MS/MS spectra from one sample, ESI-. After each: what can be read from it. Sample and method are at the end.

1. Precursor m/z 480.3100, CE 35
1. (78.959,6) "O3P-"
2. (224.068,9) "C7H15NO5P-"
3. (255.232,100) "C16H31O2-"
4. (283.263,4) "C18H35O2-"
5. (480.308,7) "C23H47NO7P- precursor"
Annotation: Ion C23H47NO7P-, likely [M-H]- of C23H48NO7P; structure open. Likely class: Glycerophospholipids. Retention 3.5 min.
Structure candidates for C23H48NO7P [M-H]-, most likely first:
- CCCCCCCCCCCCCCCC(=O)OCC(O)COP(=O)(O)OCCN(C)C (0.30)
- something else (0.70)

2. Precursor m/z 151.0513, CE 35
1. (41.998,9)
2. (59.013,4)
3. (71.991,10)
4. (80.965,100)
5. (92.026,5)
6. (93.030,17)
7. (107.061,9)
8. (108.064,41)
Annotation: Ion C7H7N2O2-, likely [M-H]- of C7H8N2O2; structure open. Some main peaks are unassigned, so the spectrum may be mixed. Retention 3.5 min.

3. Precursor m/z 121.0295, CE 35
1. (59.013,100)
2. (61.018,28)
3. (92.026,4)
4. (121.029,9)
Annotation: Ion C7H5O2-, likely [M-H]- of C7H6O2; structure open. Retention 3.5 min.

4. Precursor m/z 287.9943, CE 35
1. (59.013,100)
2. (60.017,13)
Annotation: Fragments with one fitting formula: 59.013 C2H3O2-. Tentative formulas, best first: C8H8N3O5P2- (score 0.17, explains 61%). Retention 3.5 min.

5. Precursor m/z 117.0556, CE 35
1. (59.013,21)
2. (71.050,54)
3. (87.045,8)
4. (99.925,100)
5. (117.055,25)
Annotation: Ion formula C5H9O3-; adduct and structure open. Retention 3.5 min.

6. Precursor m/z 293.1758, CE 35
1. (71.013,16) "C3H3O2-"
2. (96.960,13)
3. (115.040,6) "C5H7O3-"
4. (136.089,20) "C9H12O-•"
5. (177.091,6) "C11H13O2-"
6. (192.115,18) "C12H16O2-•"
7. (193.159,28) "C13H21O-"
8. (205.123,6) "C13H17O2- (C4H8O2 lost)"
9. (220.146,48) "C14H20O2-•"
10. (221.154,100) "C14H21O2- (C3H4O2 lost)"
11. (236.104,47) "C13H16O4-•"
12. (249.185,5) "C16H25O2- (CO2 lost)"
13. (293.176,7) "C17H25O4- precursor"
Annotation: Likely CC(C)(C)C1=CC(O)(CCC(=O)O)C=C(C(C)(C)C)C1=O or a close isomer (C17H26O4, [M-H]-). Likely class: Prenol lipids. Retention 3.5 min.
Structure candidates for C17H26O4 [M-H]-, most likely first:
- CC(C)(C)C1=CC(O)(CCC(=O)O)C=C(C(C)(C)C)C1=O (0.48)
- something else (0.52)

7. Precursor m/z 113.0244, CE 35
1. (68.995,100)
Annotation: Ion formula C5H5O3-; adduct and structure open. May be an in-source fragment. Some main peaks are unassigned, so the spectrum may be mixed. The spectrum may be mixed. Retention 3.5 min.

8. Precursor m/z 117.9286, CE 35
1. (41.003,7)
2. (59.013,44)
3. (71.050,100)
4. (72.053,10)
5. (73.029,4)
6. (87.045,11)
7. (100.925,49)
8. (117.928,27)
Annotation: Not annotated. Retention 3.5 min.

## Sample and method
Organism: Homo sapiens
Mass spectrometer: Thermo Orbitrap Fusion Lumos Tribrid
Material: bone marrow serum
Time: day 28 after CAR T infusion
Method: HILIC negative
Treatment: CD19 CAR T cell therapy
Clinical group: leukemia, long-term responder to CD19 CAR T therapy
This injection: outcome: Long-term responders
Project: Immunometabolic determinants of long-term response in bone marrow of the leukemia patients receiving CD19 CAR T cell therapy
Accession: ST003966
